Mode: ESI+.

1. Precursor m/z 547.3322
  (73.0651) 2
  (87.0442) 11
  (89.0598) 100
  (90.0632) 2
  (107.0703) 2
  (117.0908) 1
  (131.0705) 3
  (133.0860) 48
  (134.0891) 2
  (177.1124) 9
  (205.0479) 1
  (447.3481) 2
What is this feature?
Likely dodecaethylene glycol, OCCOCCOCCOCCOCCOCCOCCOCCOCCOCCOCCOCCO or a close isomer (C24H50O13, [M+H]+). Class: Organooxygen compounds. tR 177 s.
Annotated peaks: 177.1124 C8H17O4+; 89.0598 C4H9O2+; 87.0442 C4H7O2+
Structure candidates for C24H50O13 [M+H]+, most likely first: dodecaethylene glycol, OCCOCCOCCOCCOCCOCCOCCOCCOCCOCCOCCOCCO 42%; none of these 58%

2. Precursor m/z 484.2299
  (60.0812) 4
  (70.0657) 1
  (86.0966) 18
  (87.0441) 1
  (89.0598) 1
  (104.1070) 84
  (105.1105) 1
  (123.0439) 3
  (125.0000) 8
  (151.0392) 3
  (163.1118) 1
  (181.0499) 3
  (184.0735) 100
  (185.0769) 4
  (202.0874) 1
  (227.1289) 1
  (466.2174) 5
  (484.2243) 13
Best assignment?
Ion C20H39NO10P+, likely [M+H]+ of C20H38NO10P; structure open. Class: Glycerophospholipids. tR 175 s.
Annotated peaks: 184.0735 C5H15NO4P+; 125.0000 C2H6O4P+; 104.1070 C5H14NO+; 86.0966 C5H12N+; 60.0812 C3H10N+
Structure candidates for C20H38NO10P [M+H]+, most likely first: CCCCCC(=O)OCC(COP(=O)([O-])OCC[N+](C)(C)C)OC(=O)CCCCC(=O)O (in silico) 4%; CCCCCCC(=O)OCC(COP(=O)([O-])OCC[N+](C)(C)C)OC(=O)CCCC(=O)O (in silico) 4%; CCCCCC(=O)OC(COC(=O)CCCCC(=O)O)COP(=O)([O-])OCC[N+](C)(C)C (in silico) 3%; none of these 89%

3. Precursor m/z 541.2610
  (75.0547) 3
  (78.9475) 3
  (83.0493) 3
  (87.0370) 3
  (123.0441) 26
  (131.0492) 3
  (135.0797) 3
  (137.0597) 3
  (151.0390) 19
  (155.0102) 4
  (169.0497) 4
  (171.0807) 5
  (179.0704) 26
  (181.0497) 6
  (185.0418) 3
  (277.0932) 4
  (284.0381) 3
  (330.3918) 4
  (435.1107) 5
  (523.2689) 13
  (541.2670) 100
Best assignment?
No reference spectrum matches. Ranked ion formulas (unconfirmed): C25H42NaO11+ (score 0.12, explains 70%). Low-mass fragments fit 123.0441 C7H7O2+, 83.0493 C5H7O+, 75.0547 C2H7N2O+. tR 171 s.

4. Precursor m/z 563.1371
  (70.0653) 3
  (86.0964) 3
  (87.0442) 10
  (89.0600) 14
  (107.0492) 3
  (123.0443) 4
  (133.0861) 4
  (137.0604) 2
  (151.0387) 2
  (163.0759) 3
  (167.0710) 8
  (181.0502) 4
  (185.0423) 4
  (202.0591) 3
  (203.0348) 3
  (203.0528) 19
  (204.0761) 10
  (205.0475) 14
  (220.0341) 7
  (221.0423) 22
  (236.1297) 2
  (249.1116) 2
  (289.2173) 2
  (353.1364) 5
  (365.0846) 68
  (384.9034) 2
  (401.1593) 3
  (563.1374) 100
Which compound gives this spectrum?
[M+Na]+ of C24H28O14; a weak lead is COc1cc(C(=O)OCC2OC(Oc3c(OC)cc(C(=O)O)cc3OC)C(O)C(O)C2O)cc(OC)c1O or something close to it. tR 169 s.
Annotated peaks: 563.1374 C24H28NaO14+ (precursor); 365.0846 C15H18NaO9+ (loss of C9H10O5); 353.1364 C19H22NaO5+; 221.0423 C9H10NaO5+; 220.0341 C9H9NaO5+•; 205.0475 C9H10NaO4+; 204.0761 C10H13NaO3+•; 203.0528 C6H12NaO6+; 185.0423 C6H10NaO5+; 181.0502 C9H9O4+; 167.0710 C9H11O3+; 123.0443 C7H7O2+; 89.0600 C4H9O2+; 87.0442 C4H7O2+
Structure candidates for C24H28O14 [M+Na]+, most likely first: COc1cc(C(=O)OCC2OC(Oc3c(OC)cc(C(=O)O)cc3OC)C(O)C(O)C2O)cc(OC)c1O 21%; COc1cc(C(=O)OCC2OC(OC(=O)c3cc(OC)c(O)c(OC)c3)C(O)C(O)C2O)cc(OC)c1O 5%; none of these 74%

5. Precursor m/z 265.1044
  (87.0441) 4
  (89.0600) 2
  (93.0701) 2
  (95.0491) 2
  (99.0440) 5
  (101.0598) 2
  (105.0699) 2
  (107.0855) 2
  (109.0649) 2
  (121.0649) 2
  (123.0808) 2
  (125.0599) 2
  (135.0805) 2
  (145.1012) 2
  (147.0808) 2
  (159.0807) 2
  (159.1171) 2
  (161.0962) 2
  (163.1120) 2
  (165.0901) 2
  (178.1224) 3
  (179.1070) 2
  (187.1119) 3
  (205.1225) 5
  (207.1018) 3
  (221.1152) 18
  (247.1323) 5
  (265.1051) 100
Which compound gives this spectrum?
Tentative composition C12H18NaO5+. tR 175 s.
Annotated peaks: 265.1051 C12H18NaO5+ (precursor); 221.1152 C11H18NaO3+ (loss of CO2); 207.1018 C12H15O3+ (loss of H3NaO2); 179.1070 C11H15O2+ (loss of CH3NaO3); 163.1120 C11H15O+ (loss of CH3NaO4); 161.0962 C11H13O+ (loss of CH5NaO4); 159.0807 C11H11O+ (loss of CH7NaO4); 147.0808 C10H11O+ (loss of C2H7NaO4); 145.1012 C11H13+ (loss of CH5NaO5); 135.0805 C9H11O+ (loss of C3H7NaO4); 125.0599 C7H9O2+ (loss of C5H9NaO3); 123.0808 C8H11O+ (loss of C4H7NaO4); 121.0649 C8H9O+ (loss of C4H9NaO4); 109.0649 C7H9O+ (loss of C5H9NaO4); 107.0855 C8H11+ (loss of C4H7NaO5); 105.0699 C8H9+ (loss of C4H9NaO5); 101.0598 C5H9O2+ (loss of C7H9NaO3); 99.0440 C5H7O2+ (loss of C7H11NaO3); 95.0491 C6H7O+ (loss of C6H11NaO4); 93.0701 C7H9+ (loss of C5H9NaO5); 89.0600 C4H9O2+ (loss of C8H9NaO3); 87.0441 C4H7O2+ (loss of C8H11NaO3)

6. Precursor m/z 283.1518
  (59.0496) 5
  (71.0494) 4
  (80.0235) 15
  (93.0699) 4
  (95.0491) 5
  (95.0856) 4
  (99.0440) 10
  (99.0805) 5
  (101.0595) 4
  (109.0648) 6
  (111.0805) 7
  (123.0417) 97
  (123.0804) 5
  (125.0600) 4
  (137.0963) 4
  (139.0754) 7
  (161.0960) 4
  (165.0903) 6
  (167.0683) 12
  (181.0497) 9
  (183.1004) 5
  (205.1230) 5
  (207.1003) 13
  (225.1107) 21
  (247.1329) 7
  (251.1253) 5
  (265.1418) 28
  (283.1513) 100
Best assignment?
Tentative composition C13H24NaO5+. The call may need more than this one scan. tR 172 s.
Annotated peaks: 283.1513 C13H24NaO5+ (precursor); 265.1418 C13H22NaO4+ (loss of H2O); 251.1253 C12H20NaO4+ (loss of CH4O); 225.1107 C10H18NaO4+ (loss of C3H6O); 207.1003 C10H16NaO3+ (loss of C3H8O2); 205.1230 C13H17O2+ (loss of H7NaO3); 167.0683 C7H12NaO3+ (loss of C6H12O2); 165.0903 C10H13O2+ (loss of C3H11NaO3); 161.0960 C11H13O+ (loss of C2H11NaO4); 139.0754 C8H11O2+ (loss of C5H13NaO3); 137.0963 C9H13O+ (loss of C4H11NaO4); 125.0600 C7H9O2+ (loss of C6H15NaO3); 123.0804 C8H11O+ (loss of C5H13NaO4); 123.0417 C5H8NaO2+ (loss of C8H16O3); 111.0805 C7H11O+ (loss of C6H13NaO4); 109.0648 C7H9O+ (loss of C6H15NaO4); 101.0595 C5H9O2+ (loss of C8H15NaO3); 99.0805 C6H11O+ (loss of C7H13NaO4); 99.0440 C5H7O2+ (loss of C8H17NaO3); 95.0856 C7H11+ (loss of C6H13NaO5); 95.0491 C6H7O+ (loss of C7H17NaO4); 93.0699 C7H9+ (loss of C6H15NaO5); 71.0494 C4H7O+; 59.0496 C3H7O+

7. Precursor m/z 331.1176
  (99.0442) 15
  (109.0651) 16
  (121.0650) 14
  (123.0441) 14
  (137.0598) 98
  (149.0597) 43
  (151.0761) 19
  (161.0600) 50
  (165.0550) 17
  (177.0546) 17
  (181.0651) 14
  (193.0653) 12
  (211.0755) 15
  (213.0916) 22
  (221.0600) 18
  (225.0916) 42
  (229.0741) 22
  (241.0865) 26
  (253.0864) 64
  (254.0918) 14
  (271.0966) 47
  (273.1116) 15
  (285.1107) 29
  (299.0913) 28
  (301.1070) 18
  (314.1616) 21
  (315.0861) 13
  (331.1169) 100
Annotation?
[M+H]+ of C18H18O6; a weak lead is Ficusal, COc1cc(C2Oc3c(OC)cc(C=O)cc3C2CO)ccc1O or something close to it. tR 172 s.
Annotated peaks: 331.1169 C18H19O6+ (precursor); 315.0861 C17H15O6+ (loss of CH4); 301.1070 C17H17O5+ (loss of CH2O); 299.0913 C17H15O5+ (loss of CH4O); 273.1116 C16H17O4+ (loss of C2H2O2); 271.0966 C16H15O4+ (loss of C2H4O2); 253.0864 C16H13O3+ (loss of C2H6O3); 241.0865 C15H13O3+ (loss of C3H6O3); 225.0916 C15H13O2+ (loss of C3H6O4); 221.0600 C15H9O2+ (loss of C3H10O4); 213.0916 C14H13O2+ (loss of C4H6O4); 211.0755 C14H11O2+ (loss of C4H8O4); 193.0653 C14H9O+ (loss of C4H10O5); 181.0651 C13H9O+ (loss of C5H10O5); 177.0546 C10H9O3+ (loss of C8H10O3); 165.0550 C9H9O3+ (loss of C9H10O3); 161.0600 C10H9O2+ (loss of C8H10O4); 151.0761 C9H11O2+ (loss of C9H8O4); 149.0597 C9H9O2+ (loss of C9H10O4); 137.0598 C8H9O2+ (loss of C10H10O4); 123.0441 C7H7O2+; 121.0650 C8H9O+; 109.0651 C7H9O+; 99.0442 C5H7O2+
Structure candidates for C18H18O6 [M+H]+, most likely first: Ficusal, COc1cc(C2Oc3c(OC)cc(C=O)cc3C2CO)ccc1O 34%; COc1cc(O)cc(C2Oc3c(OC)cc(C=O)cc3C2CO)c1 10%; none of these 56%

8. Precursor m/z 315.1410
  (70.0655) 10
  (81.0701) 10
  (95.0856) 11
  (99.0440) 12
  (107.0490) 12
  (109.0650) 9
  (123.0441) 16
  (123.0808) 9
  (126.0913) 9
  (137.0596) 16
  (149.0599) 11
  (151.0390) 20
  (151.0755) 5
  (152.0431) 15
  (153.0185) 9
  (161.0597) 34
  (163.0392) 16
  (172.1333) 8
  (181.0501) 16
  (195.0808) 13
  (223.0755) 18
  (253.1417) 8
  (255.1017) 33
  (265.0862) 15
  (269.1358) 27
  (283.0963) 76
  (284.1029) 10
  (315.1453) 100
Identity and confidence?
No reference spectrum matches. No confident formula. Losses from the precursor: CH2O2 to 269.1358. Low-mass fragments fit 172.1333 C9H18NO2+, 126.0913 C7H12NO+, 123.0808 C8H11O+, 123.0441 C7H7O2+, 109.0650 C7H9O+, 107.0490 C7H7O+, 99.0440 C5H7O2+, 95.0856 C7H11+, 81.0701 C6H9+, 70.0655 C4H8N+. tR 174 s.

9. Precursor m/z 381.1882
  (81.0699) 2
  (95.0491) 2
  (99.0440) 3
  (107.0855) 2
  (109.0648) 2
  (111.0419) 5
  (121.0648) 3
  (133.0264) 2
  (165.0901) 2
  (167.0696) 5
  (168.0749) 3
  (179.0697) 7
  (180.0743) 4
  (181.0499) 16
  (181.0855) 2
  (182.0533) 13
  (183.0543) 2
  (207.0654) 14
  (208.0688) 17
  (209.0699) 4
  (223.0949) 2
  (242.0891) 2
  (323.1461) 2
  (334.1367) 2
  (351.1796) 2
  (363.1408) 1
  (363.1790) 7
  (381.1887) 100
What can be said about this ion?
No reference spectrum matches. No confident formula. Losses from the precursor: H2O to 363.1790. Low-mass fragments fit 121.0648 C8H9O+, 109.0648 C7H9O+, 107.0855 C8H11+, 99.0440 C5H7O2+, 95.0491 C6H7O+, 81.0699 C6H9+. tR 177 s.

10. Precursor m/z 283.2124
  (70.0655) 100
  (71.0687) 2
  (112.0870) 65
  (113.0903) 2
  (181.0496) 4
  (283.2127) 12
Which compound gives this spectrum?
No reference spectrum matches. Ranked ion formulas (unconfirmed): C14H27N4O2+ (score 0.50, explains 80%). Low-mass fragments fit 112.0870 C5H10N3+, 70.0655 C4H8N+. Possible markers: 70.0655 (proline immonium). tR 178 s.

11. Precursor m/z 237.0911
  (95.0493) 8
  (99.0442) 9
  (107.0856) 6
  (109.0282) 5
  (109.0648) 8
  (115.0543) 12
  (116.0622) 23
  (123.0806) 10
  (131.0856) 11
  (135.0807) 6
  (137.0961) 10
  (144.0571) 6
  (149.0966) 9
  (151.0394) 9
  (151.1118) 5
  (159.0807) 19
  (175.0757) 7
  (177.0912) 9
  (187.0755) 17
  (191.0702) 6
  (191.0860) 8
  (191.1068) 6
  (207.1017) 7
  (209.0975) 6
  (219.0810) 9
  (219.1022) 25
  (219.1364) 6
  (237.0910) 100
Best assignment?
Tentative composition C16H13O2+. tR 169 s.

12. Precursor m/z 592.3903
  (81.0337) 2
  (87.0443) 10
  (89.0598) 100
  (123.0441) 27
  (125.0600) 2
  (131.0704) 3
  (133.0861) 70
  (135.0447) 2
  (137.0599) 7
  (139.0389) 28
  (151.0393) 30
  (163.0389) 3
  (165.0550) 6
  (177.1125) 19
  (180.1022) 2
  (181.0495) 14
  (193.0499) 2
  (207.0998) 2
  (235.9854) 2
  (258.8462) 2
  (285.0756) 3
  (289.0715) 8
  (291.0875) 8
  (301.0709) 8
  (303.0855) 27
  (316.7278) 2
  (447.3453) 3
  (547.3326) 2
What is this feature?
Ion C26H58NO13+, likely [M+NH4]+ of C26H54O13; structure open. Class: Organooxygen compounds. A better scan would help confirm this. tR 177 s.
Annotated peaks: 181.0495 C9H9O4+; 177.1125 C8H17O4+; 165.0550 C9H9O3+; 151.0393 C8H7O3+; 139.0389 C7H7O3+; 137.0599 C8H9O2+; 123.0441 C7H7O2+; 89.0598 C4H9O2+; 87.0443 C4H7O2+
Structure candidates for C26H54O13 [M+NH4]+, most likely first: CCOCCOCCOCCOCCOCCOCCOCCOCCOCCOCCOCCOCCO 13%; OCCOCCOCCOCCOCCOCCCCOCCOCCOCCOCCOCCOCCO 7%; none of these 80%

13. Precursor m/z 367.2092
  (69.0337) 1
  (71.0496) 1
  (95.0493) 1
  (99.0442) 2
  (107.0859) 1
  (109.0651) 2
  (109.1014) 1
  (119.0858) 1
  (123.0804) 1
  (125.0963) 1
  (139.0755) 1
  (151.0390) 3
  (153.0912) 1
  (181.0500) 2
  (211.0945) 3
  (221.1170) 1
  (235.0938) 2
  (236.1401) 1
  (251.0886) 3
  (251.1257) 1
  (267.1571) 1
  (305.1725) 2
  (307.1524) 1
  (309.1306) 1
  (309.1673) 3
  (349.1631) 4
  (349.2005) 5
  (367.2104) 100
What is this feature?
Tentative composition C18H32NaO6+. tR 179 s.
Annotated peaks: 367.2104 C18H32NaO6+ (precursor); 309.1673 C15H26NaO5+ (loss of C3H6O); 309.1306 C14H22NaO6+ (loss of C4H10); 307.1524 C15H24NaO5+ (loss of C3H8O); 305.1725 C16H26NaO4+ (loss of C2H6O2); 267.1571 C13H24NaO4+ (loss of C5H8O2); 251.1257 C12H20NaO4+ (loss of C6H12O2); 251.0886 C11H16NaO5+ (loss of C7H16O); 235.0938 C11H16NaO4+ (loss of C7H16O2); 211.0945 C9H16NaO4+ (loss of C9H16O2); 181.0500 C9H9O4+ (loss of C9H23NaO2); 153.0912 C9H13O2+; 151.0390 C8H7O3+; 139.0755 C8H11O2+; 123.0804 C8H11O+; 119.0858 C9H11+; 109.1014 C8H13+; 109.0651 C7H9O+; 107.0859 C8H11+; 99.0442 C5H7O2+; 95.0493 C6H7O+; 71.0496 C4H7O+; 69.0337 C4H5O+

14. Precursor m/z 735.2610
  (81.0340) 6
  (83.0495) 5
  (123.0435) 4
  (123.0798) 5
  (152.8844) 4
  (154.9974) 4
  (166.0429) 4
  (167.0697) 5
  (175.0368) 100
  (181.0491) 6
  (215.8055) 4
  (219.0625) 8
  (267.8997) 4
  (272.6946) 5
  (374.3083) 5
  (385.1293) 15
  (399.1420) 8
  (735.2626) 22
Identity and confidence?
Tentative composition C37H44NaO14+. tR 176 s.
Annotated peaks: 735.2626 C37H44NaO14+ (precursor); 399.1420 C20H24NaO7+; 385.1293 C21H21O7+; 219.0625 C10H12NaO4+; 181.0491 C9H9O4+; 175.0368 C8H8NaO3+; 167.0697 C9H11O3+; 123.0798 C8H11O+; 83.0495 C5H7O+; 81.0340 C5H5O+
Structure candidates for C37H44O14 [M+Na]+, most likely first: COc1cc(C(O)C(CO)Oc2ccc(C(O)C(CO)Oc3ccc(C(O)C(CO)c4ccc(O)c(OC)c4)cc3OC)cc2OC)ccc1O 12%; none of these 88%

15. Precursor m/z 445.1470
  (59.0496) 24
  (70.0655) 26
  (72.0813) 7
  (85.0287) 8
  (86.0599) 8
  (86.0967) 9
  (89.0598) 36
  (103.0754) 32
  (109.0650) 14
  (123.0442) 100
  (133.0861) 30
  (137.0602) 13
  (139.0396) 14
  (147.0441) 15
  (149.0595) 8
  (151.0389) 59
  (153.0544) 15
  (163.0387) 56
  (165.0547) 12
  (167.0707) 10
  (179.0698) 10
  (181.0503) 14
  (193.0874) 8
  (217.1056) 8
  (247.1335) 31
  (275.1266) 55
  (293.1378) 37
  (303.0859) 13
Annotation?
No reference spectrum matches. No confident formula. Low-mass fragments fit 167.0707 C9H11O3+, 139.0396 C7H7O3+, 137.0602 C8H9O2+, 123.0442 C7H7O2+, 109.0650 C7H9O+, 103.0754 C5H11O2+, 89.0598 C4H9O2+, 86.0967 C5H12N+, 86.0599 C4H8NO+, 85.0287 C4H5O2+, 72.0813 C4H10N+, 70.0655 C4H8N+, 59.0496 C3H7O+. Possible markers: 89.0598 (polyethylene glycol unit), 70.0655 (proline immonium). tR 175 s.

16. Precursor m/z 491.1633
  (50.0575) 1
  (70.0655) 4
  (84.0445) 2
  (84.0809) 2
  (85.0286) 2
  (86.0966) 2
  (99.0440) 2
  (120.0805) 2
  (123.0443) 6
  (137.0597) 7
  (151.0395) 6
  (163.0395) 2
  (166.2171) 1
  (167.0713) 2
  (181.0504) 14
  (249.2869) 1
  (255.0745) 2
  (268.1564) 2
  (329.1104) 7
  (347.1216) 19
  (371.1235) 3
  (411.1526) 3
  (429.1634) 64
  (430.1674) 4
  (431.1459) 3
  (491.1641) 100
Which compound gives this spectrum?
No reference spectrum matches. No confident formula. Losses from the precursor: C6H10O5 to 329.1104. Low-mass fragments fit 123.0443 C7H7O2+, 70.0655 C4H8N+. tR 179 s.

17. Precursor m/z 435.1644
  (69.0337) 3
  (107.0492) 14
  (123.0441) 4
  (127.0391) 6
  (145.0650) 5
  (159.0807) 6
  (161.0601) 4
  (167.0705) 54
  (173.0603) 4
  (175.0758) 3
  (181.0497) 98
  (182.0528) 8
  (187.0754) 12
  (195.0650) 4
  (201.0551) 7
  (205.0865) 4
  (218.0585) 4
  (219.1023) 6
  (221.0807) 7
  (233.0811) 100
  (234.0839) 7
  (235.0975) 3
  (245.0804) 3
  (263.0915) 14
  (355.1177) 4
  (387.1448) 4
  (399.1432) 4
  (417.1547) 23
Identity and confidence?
[M+H]+ of C22H26O9; a weak lead is Ciwujiatone, COc1cc(C(=O)C2COC(c3cc(OC)c(O)c(OC)c3)C2CO)cc(OC)c1O or something close to it. Class: Furanoid lignans. tR 169 s.
Annotated peaks: 417.1547 C22H25O8+ (loss of H2O); 399.1432 C22H23O7+ (loss of 2 H2O); 387.1448 C21H23O7+ (loss of CH4O2); 263.0915 C14H15O5+ (loss of C8H12O4); 233.0811 C13H13O4+; 221.0807 C12H13O4+; 219.1023 C13H15O3+; 205.0865 C12H13O3+; 201.0551 C12H9O3+; 187.0754 C12H11O2+; 181.0497 C9H9O4+; 167.0705 C9H11O3+; 161.0601 C10H9O2+; 159.0807 C11H11O+; 145.0650 C10H9O+; 127.0391 C6H7O3+; 107.0492 C7H7O+
Structure candidates for C22H26O9 [M+H]+, most likely first: Ciwujiatone, COc1cc(C(=O)C2COC(c3cc(OC)c(O)c(OC)c3)C2CO)cc(OC)c1O 27%; COc1cc(C2OCC3C2COC3(O)c2cc(OC)c(O)c(OC)c2)cc(OC)c1O (in silico) 3%; none of these 70%

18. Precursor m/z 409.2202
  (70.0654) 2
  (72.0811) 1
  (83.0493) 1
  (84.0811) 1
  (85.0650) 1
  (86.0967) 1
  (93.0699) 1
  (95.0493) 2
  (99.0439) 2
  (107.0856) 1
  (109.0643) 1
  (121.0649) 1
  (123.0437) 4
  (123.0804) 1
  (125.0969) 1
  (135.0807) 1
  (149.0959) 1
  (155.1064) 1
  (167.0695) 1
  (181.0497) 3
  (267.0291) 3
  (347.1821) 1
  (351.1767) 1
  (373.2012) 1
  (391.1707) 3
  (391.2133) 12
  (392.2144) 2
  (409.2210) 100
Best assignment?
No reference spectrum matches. No confident formula. Low-mass fragments fit 135.0807 C9H11O+, 123.0804 C8H11O+, 121.0649 C8H9O+, 107.0856 C8H11+, 99.0439 C5H7O2+, 95.0493 C6H7O+, 93.0699 C7H9+, 86.0967 C5H12N+, 85.0650 C5H9O+, 84.0811 C5H10N+, 83.0493 C5H7O+, 72.0811 C4H10N+, 70.0654 C4H8N+. Possible markers: 70.0654 (proline immonium). tR 174 s.

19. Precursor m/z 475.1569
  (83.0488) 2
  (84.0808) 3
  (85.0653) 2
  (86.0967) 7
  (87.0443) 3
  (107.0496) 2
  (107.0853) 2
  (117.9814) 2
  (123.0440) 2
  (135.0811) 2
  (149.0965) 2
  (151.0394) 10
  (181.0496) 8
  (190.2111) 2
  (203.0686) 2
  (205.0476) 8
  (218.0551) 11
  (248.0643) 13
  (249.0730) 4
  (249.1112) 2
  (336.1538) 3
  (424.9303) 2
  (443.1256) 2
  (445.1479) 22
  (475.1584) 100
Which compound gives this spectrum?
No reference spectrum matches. No confident formula. Losses from the precursor: CH2O to 445.1479. Low-mass fragments fit 149.0965 C10H13O+, 135.0811 C9H11O+, 123.0440 C7H7O2+, 107.0853 C8H11+, 107.0496 C7H7O+, 87.0443 C4H7O2+, 86.0967 C5H12N+, 85.0653 C5H9O+, 84.0808 C5H10N+. Possible markers: 86.0967 (leucine or isoleucine immonium). tR 173 s.

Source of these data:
Organism: Homo sapiens
Mass spectrometer: Q Exactive
Study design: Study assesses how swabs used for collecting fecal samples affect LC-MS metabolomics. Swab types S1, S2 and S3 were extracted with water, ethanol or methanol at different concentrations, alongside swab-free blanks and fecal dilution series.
Run details: swab type: S3; material: feces; extract: 90% methanol; method: C18 RP-UHPLC Q Exactive positive
Study: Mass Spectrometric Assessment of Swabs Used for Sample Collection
